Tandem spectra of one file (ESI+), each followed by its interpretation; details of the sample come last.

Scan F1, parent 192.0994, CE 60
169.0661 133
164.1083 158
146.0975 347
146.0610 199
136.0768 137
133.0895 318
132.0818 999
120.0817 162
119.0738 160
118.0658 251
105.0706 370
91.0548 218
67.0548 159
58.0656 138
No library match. No formula scored well. Fragments with one fitting formula: 118.0658 C8H8N+, 67.0548 C5H7+, 58.0656 C3H8N+.

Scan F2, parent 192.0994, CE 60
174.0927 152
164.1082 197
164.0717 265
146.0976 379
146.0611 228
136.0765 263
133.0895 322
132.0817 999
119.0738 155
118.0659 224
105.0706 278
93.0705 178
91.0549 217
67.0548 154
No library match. No formula scored well. Fragments with one fitting formula: 136.0765 C8H10NO+, 118.0659 C8H8N+, 93.0705 C7H9+, 67.0548 C5H7+.

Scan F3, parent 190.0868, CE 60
190.0879 671 precursor
162.0926 540 C10H12NO+ loss of CO
162.0562 327 C9H8NO2+ loss of C2H4
147.0691 339 C9H9NO+•
146.0976 356 C10H12N+ loss of CO2
144.0819 404 C10H10N+ loss of CH2O2
144.0539 352
120.0817 602 C8H10N+ loss of C3H2O2
116.0583 999
106.0740 428
105.0709 431 C8H9+ loss of C3H3NO2
92.0585 366
91.0550 468 C7H7+ loss of C4H5NO2
72.0814 312
Ion formula probably C11H12NO2+. Confidence 0.89.

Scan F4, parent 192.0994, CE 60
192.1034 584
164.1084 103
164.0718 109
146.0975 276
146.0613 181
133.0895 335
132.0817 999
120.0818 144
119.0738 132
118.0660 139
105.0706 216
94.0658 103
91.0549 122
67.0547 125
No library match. No formula scored well. Fragments with one fitting formula: 94.0658 C6H8N+, 67.0547 C5H7+.

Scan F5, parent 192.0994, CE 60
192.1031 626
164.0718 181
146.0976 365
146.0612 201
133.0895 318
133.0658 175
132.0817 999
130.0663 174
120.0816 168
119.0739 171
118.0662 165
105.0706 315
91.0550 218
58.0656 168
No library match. No formula scored well. Fragments with one fitting formula: 58.0656 C3H8N+.

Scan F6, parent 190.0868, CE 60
190.0877 120 precursor
172.0769 32
162.0924 69 C10H12NO+ loss of CO
144.0818 79 C10H10N+ loss of CH2O2
134.0975 37
130.0660 999 C9H8N+ loss of C2H4O2
120.0896 37
120.0816 65 C8H10N+ loss of C3H2O2
116.0583 35
106.0739 44
105.0707 52 C8H9+ loss of C3H3NO2
91.0547 62 C7H7+ loss of C4H5NO2
79.0548 38
55.0182 297 C3H3O+
[M+H]+ of C11H11NO2; best candidate, uncertain: Indole-3-propionic acid, O=C(O)CCc1c[nH]c2ccccc12. Class: Indoles and derivatives. Confidence 0.54.
Chance of each structure for C11H11NO2 [M+H]+: Indole-3-propionic acid, O=C(O)CCc1c[nH]c2ccccc12 (0.54) | other (0.46)

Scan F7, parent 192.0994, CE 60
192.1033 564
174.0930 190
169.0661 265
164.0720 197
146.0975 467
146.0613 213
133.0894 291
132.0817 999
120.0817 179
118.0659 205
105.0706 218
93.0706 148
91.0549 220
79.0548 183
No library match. No formula scored well. Fragments with one fitting formula: 118.0659 C8H8N+, 93.0706 C7H9+, 79.0548 C6H7+.

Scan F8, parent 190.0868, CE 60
190.0877 718 precursor
162.0925 383 C10H12NO+ loss of CO
162.0566 306 C9H8NO2+ loss of C2H4
146.0973 337 C10H12N+ loss of CO2
144.0821 365 C10H10N+ loss of CH2O2
134.0977 337 C9H12N+ loss of C2O2
120.0817 512 C8H10N+ loss of C3H2O2
118.0661 310 C8H8N+ loss of C3H4O2
116.0583 999
115.0551 352 C9H7+ loss of C2H5NO2
106.0739 406
105.0706 554 C8H9+ loss of C3H3NO2
91.0550 497 C7H7+ loss of C4H5NO2
55.0546 393 C4H7+
Composition C11H12NO2+; not identified further. Confidence 0.97.

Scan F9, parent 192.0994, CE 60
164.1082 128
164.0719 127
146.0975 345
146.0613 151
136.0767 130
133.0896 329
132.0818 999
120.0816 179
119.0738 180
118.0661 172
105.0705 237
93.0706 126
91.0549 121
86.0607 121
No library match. No formula scored well. Fragments with one fitting formula: 120.0816 C8H10N+, 93.0706 C7H9+, 86.0607 C4H8NO+.

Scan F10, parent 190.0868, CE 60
190.0879 999 precursor
172.0768 361 C11H10NO+ loss of H2O
162.0926 541 C10H12NO+ loss of CO
144.0818 592 C10H10N+ loss of CH2O2
130.0661 350 C9H8N+ loss of C2H4O2
120.0816 507 C8H10N+ loss of C3H2O2
118.0661 280 C8H8N+ loss of C3H4O2
116.0583 890
115.0553 390 C9H7+ loss of C2H5NO2
106.0740 358
105.0706 766 C8H9+ loss of C3H3NO2
92.0581 349
91.0550 600 C7H7+ loss of C4H5NO2
55.0547 483 C4H7+
Likely formula C11H11NO2 ([M+H]+, ion C11H12NO2+). Confidence 0.83.

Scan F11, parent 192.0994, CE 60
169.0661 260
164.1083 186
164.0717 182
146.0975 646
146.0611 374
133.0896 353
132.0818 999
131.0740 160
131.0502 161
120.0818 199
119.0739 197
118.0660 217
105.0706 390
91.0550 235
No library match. No formula scored well.

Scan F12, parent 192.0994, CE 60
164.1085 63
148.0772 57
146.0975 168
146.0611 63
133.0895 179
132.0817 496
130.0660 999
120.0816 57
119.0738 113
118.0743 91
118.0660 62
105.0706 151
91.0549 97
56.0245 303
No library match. No formula scored well.

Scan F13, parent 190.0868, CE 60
190.0880 467 precursor
162.0925 290 C10H12NO+ loss of CO
148.0489 239
146.0978 223 C10H12N+ loss of CO2
144.0818 331 C10H10N+ loss of CH2O2
144.0537 354
134.0976 230 C9H12N+ loss of C2O2
130.0663 242 C9H8N+ loss of C2H4O2
120.0818 339 C8H10N+ loss of C3H2O2
116.0584 999
115.0552 251 C9H7+ loss of C2H5NO2
106.0741 316
105.0706 510 C8H9+ loss of C3H3NO2
91.0549 316 C7H7+ loss of C4H5NO2
Composition C11H12NO2+; not identified further. Confidence 0.95.

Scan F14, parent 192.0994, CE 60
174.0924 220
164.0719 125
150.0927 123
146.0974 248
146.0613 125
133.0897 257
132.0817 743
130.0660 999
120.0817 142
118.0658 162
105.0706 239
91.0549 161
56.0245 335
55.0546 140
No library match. No formula scored well. Fragments with one fitting formula: 118.0658 C8H8N+, 55.0546 C4H7+.

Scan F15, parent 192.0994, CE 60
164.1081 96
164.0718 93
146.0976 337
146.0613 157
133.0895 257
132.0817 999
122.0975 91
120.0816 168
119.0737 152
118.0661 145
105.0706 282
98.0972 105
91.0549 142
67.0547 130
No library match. No formula scored well. Fragments with one fitting formula: 122.0975 C8H12N+, 98.0972 C6H12N+, 67.0547 C5H7+.

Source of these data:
MS platform: Thermo Orbitrap Exploris 480
Sample metadata: extract: 50% methanol, C18 solid phase extraction; clinical group: healthy control; material: feces; chromatography: Reversed phase; CORTECS UPLC T3 (50 x 2.1mm, 1.6um); condition: Control
Data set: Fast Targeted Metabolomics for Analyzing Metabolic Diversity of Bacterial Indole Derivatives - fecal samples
